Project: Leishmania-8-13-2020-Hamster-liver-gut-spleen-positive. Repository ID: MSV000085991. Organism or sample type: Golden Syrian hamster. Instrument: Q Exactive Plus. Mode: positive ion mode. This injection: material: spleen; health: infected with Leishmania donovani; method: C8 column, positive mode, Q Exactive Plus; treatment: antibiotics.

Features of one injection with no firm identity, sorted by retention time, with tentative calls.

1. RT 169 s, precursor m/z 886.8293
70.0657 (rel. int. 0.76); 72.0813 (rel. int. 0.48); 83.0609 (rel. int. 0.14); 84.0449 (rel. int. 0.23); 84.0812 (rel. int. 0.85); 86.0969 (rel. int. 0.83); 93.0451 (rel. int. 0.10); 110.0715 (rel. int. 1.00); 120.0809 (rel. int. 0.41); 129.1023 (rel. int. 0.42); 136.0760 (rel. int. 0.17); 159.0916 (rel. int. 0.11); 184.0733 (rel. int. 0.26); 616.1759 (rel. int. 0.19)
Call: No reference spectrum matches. Formula: undetermined. Fragments with one fitting formula: 136.0760 C8H10NO+, 120.0809 C8H10N+, 110.0715 C5H8N3+, 86.0969 C5H12N+, 84.0812 C5H10N+, 84.0449 C4H6NO+, 72.0813 C4H10N+, 70.0657 C4H8N+. Possible markers: 136.0760 (tyrosine immonium), 120.0809 (phenylalanine immonium), 110.0715 (histidine immonium).

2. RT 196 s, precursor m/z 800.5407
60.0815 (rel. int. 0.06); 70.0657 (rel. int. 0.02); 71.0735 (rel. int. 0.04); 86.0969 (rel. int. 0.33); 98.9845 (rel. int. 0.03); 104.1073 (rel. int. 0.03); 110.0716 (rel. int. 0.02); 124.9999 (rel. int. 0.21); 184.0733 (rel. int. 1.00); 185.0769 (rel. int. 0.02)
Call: Assigned ions: 184.0733 C5H15NO4P+, 124.9999 C2H6O4P+, 86.0969 C5H12N+, 60.0815 C3H10N+. Ion C43H79NO10P+, likely [M+H]+ of C43H78NO10P; structure open. Class: Glycerophospholipids.

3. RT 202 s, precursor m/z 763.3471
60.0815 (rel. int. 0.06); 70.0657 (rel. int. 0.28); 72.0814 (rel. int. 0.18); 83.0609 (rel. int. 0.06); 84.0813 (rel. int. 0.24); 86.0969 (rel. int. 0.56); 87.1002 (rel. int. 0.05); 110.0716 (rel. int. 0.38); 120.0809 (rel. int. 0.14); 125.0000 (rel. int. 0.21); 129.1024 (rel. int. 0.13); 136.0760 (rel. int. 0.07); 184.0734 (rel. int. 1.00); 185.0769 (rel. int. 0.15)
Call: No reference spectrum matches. Formula: undetermined. Fragments with one fitting formula: 136.0760 C8H10NO+, 120.0809 C8H10N+, 110.0716 C5H8N3+, 86.0969 C5H12N+, 84.0813 C5H10N+, 83.0609 C4H7N2+, 72.0814 C4H10N+, 70.0657 C4H8N+. Possible markers: 110.0716 (histidine immonium), 84.0813 (lysine or pipecolate immonium), 70.0657 (proline immonium).

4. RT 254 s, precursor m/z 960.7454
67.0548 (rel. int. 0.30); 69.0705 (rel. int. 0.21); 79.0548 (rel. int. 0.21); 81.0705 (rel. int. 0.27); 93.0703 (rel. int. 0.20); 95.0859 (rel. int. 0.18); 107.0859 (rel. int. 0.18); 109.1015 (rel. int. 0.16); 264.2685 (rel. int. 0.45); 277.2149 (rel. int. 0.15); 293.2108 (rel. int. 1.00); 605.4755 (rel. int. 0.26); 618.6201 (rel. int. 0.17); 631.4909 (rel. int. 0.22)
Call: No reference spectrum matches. Formula: undetermined. Fragments with one fitting formula: 109.1015 C8H13+, 107.0859 C8H11+, 95.0859 C7H11+, 93.0703 C7H9+, 81.0705 C6H9+, 79.0548 C6H7+, 69.0705 C5H9+, 67.0548 C5H7+.

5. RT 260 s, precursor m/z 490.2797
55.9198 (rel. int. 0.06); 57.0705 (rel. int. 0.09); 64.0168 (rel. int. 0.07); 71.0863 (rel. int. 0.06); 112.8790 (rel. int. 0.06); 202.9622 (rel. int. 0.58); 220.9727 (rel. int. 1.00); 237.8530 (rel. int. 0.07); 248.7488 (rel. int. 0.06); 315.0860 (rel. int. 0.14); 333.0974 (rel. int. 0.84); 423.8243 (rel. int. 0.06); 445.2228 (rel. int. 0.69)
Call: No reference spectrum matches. Tentative formulas, best first: C22H45NNaO7S+ (68% of fragment height). Losses from the precursor: C2H7N to 445.2228. Fragments with one fitting formula: 71.0863 C5H11+, 57.0705 C4H9+.

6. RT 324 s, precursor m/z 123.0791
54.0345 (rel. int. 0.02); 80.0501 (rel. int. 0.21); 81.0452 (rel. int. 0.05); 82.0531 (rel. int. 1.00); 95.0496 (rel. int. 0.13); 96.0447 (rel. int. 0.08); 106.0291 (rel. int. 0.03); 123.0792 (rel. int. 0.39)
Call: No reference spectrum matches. Formula: undetermined. Losses from the precursor: C2H4 to 95.0496. Fragments with one fitting formula: 95.0496 C6H7O+, 80.0501 C5H6N+.

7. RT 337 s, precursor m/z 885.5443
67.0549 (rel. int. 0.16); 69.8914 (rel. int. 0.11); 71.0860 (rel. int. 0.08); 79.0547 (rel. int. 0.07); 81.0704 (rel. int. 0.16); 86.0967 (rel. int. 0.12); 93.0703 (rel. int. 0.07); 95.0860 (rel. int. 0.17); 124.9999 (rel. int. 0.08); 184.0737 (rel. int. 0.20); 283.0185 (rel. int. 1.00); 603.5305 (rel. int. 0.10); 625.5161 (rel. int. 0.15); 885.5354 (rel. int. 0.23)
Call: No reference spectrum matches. Formula: undetermined. Fragments with one fitting formula: 95.0860 C7H11+, 93.0703 C7H9+, 86.0967 C5H12N+, 81.0704 C6H9+, 79.0547 C6H7+, 71.0860 C5H11+, 67.0549 C5H7+.

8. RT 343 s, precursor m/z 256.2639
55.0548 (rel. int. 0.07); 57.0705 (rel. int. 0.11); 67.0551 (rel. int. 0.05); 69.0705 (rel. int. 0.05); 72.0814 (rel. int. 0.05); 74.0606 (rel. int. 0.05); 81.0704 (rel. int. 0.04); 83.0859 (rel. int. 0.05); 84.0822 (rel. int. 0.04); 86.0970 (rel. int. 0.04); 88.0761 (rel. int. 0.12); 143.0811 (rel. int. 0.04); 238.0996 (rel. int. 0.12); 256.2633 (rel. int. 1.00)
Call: Fragment formulas: 88.0761 C4H10NO+, 74.0606 C3H8NO+, 57.0705 C4H9+, 55.0548 C4H7+. Ion C16H34NO+, likely [M+H]+ of C16H33NO; structure open.
Ranked candidates for C16H33NO [M+H]+: Palmitamide, CCCCCCCCCCCCCCCC(N)=O 21% | something else 79%

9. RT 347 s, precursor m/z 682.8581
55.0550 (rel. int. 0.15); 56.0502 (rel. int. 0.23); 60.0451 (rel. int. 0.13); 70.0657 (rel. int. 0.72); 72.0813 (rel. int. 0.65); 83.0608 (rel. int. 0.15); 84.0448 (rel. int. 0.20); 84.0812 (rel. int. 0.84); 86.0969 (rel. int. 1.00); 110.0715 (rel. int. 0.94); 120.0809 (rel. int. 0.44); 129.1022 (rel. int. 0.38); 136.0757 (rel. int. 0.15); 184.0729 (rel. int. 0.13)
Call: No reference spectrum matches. Formula: undetermined. Fragments with one fitting formula: 120.0809 C8H10N+, 110.0715 C5H8N3+, 86.0969 C5H12N+, 84.0812 C5H10N+, 84.0448 C4H6NO+, 72.0813 C4H10N+, 70.0657 C4H8N+, 56.0502 C3H6N+. Possible markers: 120.0809 (phenylalanine immonium), 110.0715 (histidine immonium), 84.0812 (lysine or pipecolate immonium).

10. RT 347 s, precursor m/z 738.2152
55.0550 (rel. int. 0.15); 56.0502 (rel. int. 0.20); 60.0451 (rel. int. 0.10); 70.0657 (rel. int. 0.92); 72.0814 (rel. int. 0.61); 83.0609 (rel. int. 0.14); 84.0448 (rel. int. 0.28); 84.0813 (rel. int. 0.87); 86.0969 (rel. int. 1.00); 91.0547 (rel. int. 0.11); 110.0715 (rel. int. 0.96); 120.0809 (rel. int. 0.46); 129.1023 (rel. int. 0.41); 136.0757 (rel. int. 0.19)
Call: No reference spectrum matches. Formula: undetermined. Fragments with one fitting formula: 120.0809 C8H10N+, 110.0715 C5H8N3+, 86.0969 C5H12N+, 84.0813 C5H10N+, 84.0448 C4H6NO+, 72.0814 C4H10N+, 70.0657 C4H8N+, 56.0502 C3H6N+. Possible markers: 120.0809 (phenylalanine immonium), 110.0715 (histidine immonium), 84.0813 (lysine or pipecolate immonium).

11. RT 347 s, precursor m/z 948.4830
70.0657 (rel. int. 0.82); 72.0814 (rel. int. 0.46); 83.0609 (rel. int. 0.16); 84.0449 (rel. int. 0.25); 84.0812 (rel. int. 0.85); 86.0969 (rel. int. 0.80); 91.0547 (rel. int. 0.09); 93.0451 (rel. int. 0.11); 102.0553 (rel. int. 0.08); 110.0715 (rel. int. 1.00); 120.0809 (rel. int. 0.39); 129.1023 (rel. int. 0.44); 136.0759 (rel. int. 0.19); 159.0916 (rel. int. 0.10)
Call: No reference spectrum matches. Formula: undetermined. Fragments with one fitting formula: 136.0759 C8H10NO+, 120.0809 C8H10N+, 110.0715 C5H8N3+, 86.0969 C5H12N+, 84.0812 C5H10N+, 84.0449 C4H6NO+, 72.0814 C4H10N+, 70.0657 C4H8N+. Possible markers: 136.0759 (tyrosine immonium), 120.0809 (phenylalanine immonium), 110.0715 (histidine immonium).

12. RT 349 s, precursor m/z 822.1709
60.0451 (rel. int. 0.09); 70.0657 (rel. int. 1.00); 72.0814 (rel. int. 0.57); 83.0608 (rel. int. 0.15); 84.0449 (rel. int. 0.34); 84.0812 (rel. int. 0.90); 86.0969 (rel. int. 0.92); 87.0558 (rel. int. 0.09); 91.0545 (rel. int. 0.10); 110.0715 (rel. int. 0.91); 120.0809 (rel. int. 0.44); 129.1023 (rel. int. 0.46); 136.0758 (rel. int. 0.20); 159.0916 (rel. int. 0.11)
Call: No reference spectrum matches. Formula: undetermined. Fragments with one fitting formula: 120.0809 C8H10N+, 110.0715 C5H8N3+, 86.0969 C5H12N+, 84.0812 C5H10N+, 84.0449 C4H6NO+, 83.0608 C4H7N2+, 72.0814 C4H10N+, 70.0657 C4H8N+. Possible markers: 120.0809 (phenylalanine immonium), 110.0715 (histidine immonium), 84.0812 (lysine or pipecolate immonium).

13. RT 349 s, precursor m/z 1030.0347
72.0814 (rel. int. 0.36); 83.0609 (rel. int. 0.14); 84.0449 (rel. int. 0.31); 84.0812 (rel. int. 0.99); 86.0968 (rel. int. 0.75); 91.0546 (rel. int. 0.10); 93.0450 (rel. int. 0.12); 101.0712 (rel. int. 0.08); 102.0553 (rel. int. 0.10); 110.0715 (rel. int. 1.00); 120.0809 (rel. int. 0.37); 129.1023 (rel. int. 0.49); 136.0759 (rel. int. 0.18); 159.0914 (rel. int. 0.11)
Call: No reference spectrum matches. Formula: undetermined. Fragments with one fitting formula: 120.0809 C8H10N+, 110.0715 C5H8N3+, 93.0450 C5H5N2+, 86.0968 C5H12N+, 84.0812 C5H10N+, 84.0449 C4H6NO+, 83.0609 C4H7N2+, 72.0814 C4H10N+. Possible markers: 120.0809 (phenylalanine immonium), 110.0715 (histidine immonium), 84.0812 (lysine or pipecolate immonium).

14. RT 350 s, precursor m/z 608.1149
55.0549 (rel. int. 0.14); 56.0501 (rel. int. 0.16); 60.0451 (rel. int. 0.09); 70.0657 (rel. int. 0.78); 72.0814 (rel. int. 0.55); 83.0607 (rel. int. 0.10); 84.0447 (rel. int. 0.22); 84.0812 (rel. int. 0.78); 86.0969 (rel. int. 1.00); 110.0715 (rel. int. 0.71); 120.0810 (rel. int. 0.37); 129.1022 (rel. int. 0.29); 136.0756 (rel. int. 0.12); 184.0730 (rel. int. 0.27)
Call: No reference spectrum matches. Formula: undetermined. Fragments with one fitting formula: 120.0810 C8H10N+, 110.0715 C5H8N3+, 86.0969 C5H12N+, 84.0812 C5H10N+, 84.0447 C4H6NO+, 72.0814 C4H10N+, 70.0657 C4H8N+, 56.0501 C3H6N+. Possible markers: 120.0810 (phenylalanine immonium), 110.0715 (histidine immonium), 84.0812 (lysine or pipecolate immonium).

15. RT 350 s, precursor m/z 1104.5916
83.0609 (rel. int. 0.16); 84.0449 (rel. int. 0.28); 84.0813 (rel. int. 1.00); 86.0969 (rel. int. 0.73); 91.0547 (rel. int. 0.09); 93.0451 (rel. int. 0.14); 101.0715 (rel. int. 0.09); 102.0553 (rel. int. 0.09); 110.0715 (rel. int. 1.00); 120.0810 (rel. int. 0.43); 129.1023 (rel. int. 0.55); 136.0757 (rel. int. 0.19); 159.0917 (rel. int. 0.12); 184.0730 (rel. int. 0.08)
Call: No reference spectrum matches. Formula: undetermined. Fragments with one fitting formula: 159.0917 C10H11N2+, 120.0810 C8H10N+, 110.0715 C5H8N3+, 93.0451 C5H5N2+, 86.0969 C5H12N+, 84.0813 C5H10N+, 84.0449 C4H6NO+, 83.0609 C4H7N2+. Possible markers: 120.0810 (phenylalanine immonium), 110.0715 (histidine immonium), 84.0813 (lysine or pipecolate immonium).

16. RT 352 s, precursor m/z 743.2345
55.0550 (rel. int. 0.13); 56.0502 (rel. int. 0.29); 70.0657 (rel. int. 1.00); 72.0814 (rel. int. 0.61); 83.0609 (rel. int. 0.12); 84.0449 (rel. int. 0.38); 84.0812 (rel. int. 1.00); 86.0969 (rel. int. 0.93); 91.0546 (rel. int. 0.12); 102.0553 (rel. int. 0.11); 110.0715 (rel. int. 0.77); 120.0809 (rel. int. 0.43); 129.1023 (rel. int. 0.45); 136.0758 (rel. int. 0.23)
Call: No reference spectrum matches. Formula: undetermined. Fragments with one fitting formula: 120.0809 C8H10N+, 110.0715 C5H8N3+, 86.0969 C5H12N+, 84.0812 C5H10N+, 84.0449 C4H6NO+, 72.0814 C4H10N+, 70.0657 C4H8N+, 56.0502 C3H6N+. Possible markers: 120.0809 (phenylalanine immonium), 110.0715 (histidine immonium), 84.0812 (lysine or pipecolate immonium).

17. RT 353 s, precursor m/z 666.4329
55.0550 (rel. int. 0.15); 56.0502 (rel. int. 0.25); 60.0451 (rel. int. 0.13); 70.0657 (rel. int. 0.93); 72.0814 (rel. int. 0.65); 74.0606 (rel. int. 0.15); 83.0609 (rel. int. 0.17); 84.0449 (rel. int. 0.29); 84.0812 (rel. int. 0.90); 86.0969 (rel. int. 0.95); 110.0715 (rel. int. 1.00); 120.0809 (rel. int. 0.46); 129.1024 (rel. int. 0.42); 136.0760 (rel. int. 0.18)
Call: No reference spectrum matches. Formula: undetermined. Fragments with one fitting formula: 120.0809 C8H10N+, 110.0715 C5H8N3+, 86.0969 C5H12N+, 84.0812 C5H10N+, 84.0449 C4H6NO+, 72.0814 C4H10N+, 70.0657 C4H8N+, 56.0502 C3H6N+. Possible markers: 120.0809 (phenylalanine immonium), 110.0715 (histidine immonium), 84.0812 (lysine or pipecolate immonium).

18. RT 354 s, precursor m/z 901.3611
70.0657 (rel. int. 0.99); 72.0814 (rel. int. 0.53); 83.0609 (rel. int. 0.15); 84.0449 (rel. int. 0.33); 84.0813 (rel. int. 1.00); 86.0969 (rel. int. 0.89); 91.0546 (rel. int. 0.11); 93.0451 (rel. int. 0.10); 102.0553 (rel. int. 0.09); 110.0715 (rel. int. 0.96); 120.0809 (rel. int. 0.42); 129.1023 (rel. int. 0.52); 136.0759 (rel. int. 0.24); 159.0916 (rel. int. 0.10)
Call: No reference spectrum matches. Formula: undetermined. Fragments with one fitting formula: 120.0809 C8H10N+, 110.0715 C5H8N3+, 86.0969 C5H12N+, 84.0813 C5H10N+, 84.0449 C4H6NO+, 83.0609 C4H7N2+, 72.0814 C4H10N+, 70.0657 C4H8N+. Possible markers: 120.0809 (phenylalanine immonium), 110.0715 (histidine immonium), 84.0813 (lysine or pipecolate immonium).

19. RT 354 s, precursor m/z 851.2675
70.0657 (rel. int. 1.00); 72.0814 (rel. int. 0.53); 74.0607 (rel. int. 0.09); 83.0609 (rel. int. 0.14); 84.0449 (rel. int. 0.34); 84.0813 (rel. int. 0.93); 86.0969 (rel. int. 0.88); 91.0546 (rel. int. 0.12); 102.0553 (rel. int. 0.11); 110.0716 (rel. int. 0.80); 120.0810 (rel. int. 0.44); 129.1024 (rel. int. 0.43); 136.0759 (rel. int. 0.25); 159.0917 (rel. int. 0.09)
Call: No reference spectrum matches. Formula: undetermined. Fragments with one fitting formula: 120.0810 C8H10N+, 110.0716 C5H8N3+, 86.0969 C5H12N+, 84.0813 C5H10N+, 84.0449 C4H6NO+, 83.0609 C4H7N2+, 72.0814 C4H10N+, 70.0657 C4H8N+. Possible markers: 120.0810 (phenylalanine immonium), 110.0716 (histidine immonium), 86.0969 (leucine or isoleucine immonium).

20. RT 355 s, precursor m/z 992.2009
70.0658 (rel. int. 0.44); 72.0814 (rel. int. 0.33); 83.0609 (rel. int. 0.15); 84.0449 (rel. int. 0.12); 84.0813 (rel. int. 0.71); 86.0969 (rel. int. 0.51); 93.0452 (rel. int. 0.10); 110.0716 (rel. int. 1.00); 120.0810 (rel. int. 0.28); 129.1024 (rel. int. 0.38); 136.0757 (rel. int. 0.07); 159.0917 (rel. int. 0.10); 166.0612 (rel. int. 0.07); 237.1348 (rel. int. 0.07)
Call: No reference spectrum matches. Formula: undetermined. Fragments with one fitting formula: 120.0810 C8H10N+, 110.0716 C5H8N3+, 86.0969 C5H12N+, 84.0813 C5H10N+, 84.0449 C4H6NO+, 83.0609 C4H7N2+, 72.0814 C4H10N+, 70.0658 C4H8N+. Possible markers: 120.0810 (phenylalanine immonium), 110.0716 (histidine immonium), 86.0969 (leucine or isoleucine immonium).

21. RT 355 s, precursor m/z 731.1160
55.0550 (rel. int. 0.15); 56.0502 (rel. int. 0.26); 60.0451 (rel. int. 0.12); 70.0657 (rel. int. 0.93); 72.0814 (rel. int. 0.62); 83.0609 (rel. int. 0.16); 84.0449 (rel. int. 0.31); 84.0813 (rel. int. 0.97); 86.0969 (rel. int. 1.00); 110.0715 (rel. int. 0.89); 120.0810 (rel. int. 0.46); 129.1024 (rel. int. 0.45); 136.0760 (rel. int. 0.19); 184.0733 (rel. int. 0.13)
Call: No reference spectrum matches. Formula: undetermined. Fragments with one fitting formula: 120.0810 C8H10N+, 110.0715 C5H8N3+, 86.0969 C5H12N+, 84.0813 C5H10N+, 84.0449 C4H6NO+, 72.0814 C4H10N+, 70.0657 C4H8N+, 56.0502 C3H6N+. Possible markers: 120.0810 (phenylalanine immonium), 110.0715 (histidine immonium), 84.0813 (lysine or pipecolate immonium).

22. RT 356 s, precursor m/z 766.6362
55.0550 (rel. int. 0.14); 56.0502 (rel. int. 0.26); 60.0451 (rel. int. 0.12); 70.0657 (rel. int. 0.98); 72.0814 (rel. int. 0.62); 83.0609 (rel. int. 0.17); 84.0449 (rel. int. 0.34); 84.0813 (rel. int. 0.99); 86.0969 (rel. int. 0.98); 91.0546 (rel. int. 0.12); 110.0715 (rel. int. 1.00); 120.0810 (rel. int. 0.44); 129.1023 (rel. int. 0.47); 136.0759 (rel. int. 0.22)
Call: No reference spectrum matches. Formula: undetermined. Fragments with one fitting formula: 120.0810 C8H10N+, 110.0715 C5H8N3+, 86.0969 C5H12N+, 84.0813 C5H10N+, 84.0449 C4H6NO+, 72.0814 C4H10N+, 70.0657 C4H8N+, 56.0502 C3H6N+. Possible markers: 120.0810 (phenylalanine immonium), 110.0715 (histidine immonium), 86.0969 (leucine or isoleucine immonium).

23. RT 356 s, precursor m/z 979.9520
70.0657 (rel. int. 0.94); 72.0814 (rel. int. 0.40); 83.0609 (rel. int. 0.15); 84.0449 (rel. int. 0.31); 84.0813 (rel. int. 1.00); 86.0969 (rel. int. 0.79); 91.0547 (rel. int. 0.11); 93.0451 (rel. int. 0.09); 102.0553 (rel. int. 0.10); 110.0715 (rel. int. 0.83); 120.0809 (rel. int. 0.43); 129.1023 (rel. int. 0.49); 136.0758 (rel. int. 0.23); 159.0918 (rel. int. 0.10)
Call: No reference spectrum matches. Formula: undetermined. Fragments with one fitting formula: 120.0809 C8H10N+, 110.0715 C5H8N3+, 86.0969 C5H12N+, 84.0813 C5H10N+, 84.0449 C4H6NO+, 83.0609 C4H7N2+, 72.0814 C4H10N+, 70.0657 C4H8N+. Possible markers: 120.0809 (phenylalanine immonium), 110.0715 (histidine immonium), 84.0813 (lysine or pipecolate immonium).

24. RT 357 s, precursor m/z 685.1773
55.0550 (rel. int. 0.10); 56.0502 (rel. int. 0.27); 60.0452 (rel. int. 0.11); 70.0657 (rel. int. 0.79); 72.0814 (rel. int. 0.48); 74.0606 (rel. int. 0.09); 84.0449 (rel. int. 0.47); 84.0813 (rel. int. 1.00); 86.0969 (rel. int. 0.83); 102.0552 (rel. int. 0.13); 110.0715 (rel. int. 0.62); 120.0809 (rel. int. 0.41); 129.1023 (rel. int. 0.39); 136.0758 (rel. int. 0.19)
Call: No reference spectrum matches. Formula: undetermined. Fragments with one fitting formula: 120.0809 C8H10N+, 110.0715 C5H8N3+, 86.0969 C5H12N+, 84.0813 C5H10N+, 84.0449 C4H6NO+, 72.0814 C4H10N+, 70.0657 C4H8N+, 56.0502 C3H6N+. Possible markers: 120.0809 (phenylalanine immonium), 110.0715 (histidine immonium), 86.0969 (leucine or isoleucine immonium).

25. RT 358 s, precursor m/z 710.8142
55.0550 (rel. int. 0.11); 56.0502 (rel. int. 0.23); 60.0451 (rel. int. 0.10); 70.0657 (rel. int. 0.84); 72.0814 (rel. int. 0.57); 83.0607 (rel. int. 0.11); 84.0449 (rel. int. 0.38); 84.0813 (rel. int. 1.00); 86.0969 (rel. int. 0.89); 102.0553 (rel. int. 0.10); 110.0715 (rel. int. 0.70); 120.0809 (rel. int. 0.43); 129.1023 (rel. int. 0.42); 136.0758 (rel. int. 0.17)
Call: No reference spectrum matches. Formula: undetermined. Fragments with one fitting formula: 120.0809 C8H10N+, 110.0715 C5H8N3+, 86.0969 C5H12N+, 84.0813 C5H10N+, 84.0449 C4H6NO+, 72.0814 C4H10N+, 70.0657 C4H8N+, 56.0502 C3H6N+. Possible markers: 120.0809 (phenylalanine immonium), 110.0715 (histidine immonium), 84.0813 (lysine or pipecolate immonium).

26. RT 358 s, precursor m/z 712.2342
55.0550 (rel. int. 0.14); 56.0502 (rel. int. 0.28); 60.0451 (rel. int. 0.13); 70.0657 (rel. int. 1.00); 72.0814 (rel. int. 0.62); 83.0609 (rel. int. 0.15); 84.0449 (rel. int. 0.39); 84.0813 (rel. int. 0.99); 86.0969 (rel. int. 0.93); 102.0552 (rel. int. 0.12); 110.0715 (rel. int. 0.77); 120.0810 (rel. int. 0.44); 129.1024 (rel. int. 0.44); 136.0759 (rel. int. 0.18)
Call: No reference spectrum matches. Formula: undetermined. Fragments with one fitting formula: 120.0810 C8H10N+, 110.0715 C5H8N3+, 86.0969 C5H12N+, 84.0813 C5H10N+, 84.0449 C4H6NO+, 72.0814 C4H10N+, 70.0657 C4H8N+, 56.0502 C3H6N+. Possible markers: 120.0810 (phenylalanine immonium), 110.0715 (histidine immonium), 86.0969 (leucine or isoleucine immonium).

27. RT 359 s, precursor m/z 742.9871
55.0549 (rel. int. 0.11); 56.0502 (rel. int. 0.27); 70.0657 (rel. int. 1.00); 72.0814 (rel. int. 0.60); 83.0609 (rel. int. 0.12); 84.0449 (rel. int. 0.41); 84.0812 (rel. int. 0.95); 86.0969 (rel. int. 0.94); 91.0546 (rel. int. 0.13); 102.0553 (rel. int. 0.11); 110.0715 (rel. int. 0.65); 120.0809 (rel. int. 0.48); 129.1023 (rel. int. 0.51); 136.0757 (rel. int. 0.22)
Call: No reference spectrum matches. Formula: undetermined. Fragments with one fitting formula: 120.0809 C8H10N+, 110.0715 C5H8N3+, 86.0969 C5H12N+, 84.0812 C5H10N+, 84.0449 C4H6NO+, 72.0814 C4H10N+, 70.0657 C4H8N+, 56.0502 C3H6N+. Possible markers: 120.0809 (phenylalanine immonium), 110.0715 (histidine immonium), 86.0969 (leucine or isoleucine immonium).

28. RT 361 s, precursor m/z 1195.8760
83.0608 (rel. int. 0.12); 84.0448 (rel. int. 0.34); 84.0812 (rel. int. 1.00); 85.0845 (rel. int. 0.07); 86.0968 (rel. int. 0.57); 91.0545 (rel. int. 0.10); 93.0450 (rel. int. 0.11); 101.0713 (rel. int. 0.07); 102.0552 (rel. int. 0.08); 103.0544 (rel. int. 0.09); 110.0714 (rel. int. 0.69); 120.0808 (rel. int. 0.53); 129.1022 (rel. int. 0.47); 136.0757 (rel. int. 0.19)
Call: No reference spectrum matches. Formula: undetermined. Fragments with one fitting formula: 120.0808 C8H10N+, 110.0714 C5H8N3+, 93.0450 C5H5N2+, 91.0545 C7H7+, 86.0968 C5H12N+, 84.0812 C5H10N+, 84.0448 C4H6NO+, 83.0608 C4H7N2+. Possible markers: 120.0808 (phenylalanine immonium), 110.0714 (histidine immonium), 86.0968 (leucine or isoleucine immonium).

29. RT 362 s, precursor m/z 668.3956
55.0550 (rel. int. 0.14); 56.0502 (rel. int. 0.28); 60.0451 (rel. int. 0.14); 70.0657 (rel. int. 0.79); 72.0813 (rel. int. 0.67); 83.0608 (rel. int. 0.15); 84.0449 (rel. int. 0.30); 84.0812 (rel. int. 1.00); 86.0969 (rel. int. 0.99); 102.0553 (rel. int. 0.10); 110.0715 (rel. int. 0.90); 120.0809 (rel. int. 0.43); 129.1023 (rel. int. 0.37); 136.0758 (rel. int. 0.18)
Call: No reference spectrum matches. Formula: undetermined. Fragments with one fitting formula: 120.0809 C8H10N+, 110.0715 C5H8N3+, 86.0969 C5H12N+, 84.0812 C5H10N+, 84.0449 C4H6NO+, 72.0813 C4H10N+, 70.0657 C4H8N+, 56.0502 C3H6N+. Possible markers: 120.0809 (phenylalanine immonium), 110.0715 (histidine immonium), 86.0969 (leucine or isoleucine immonium).
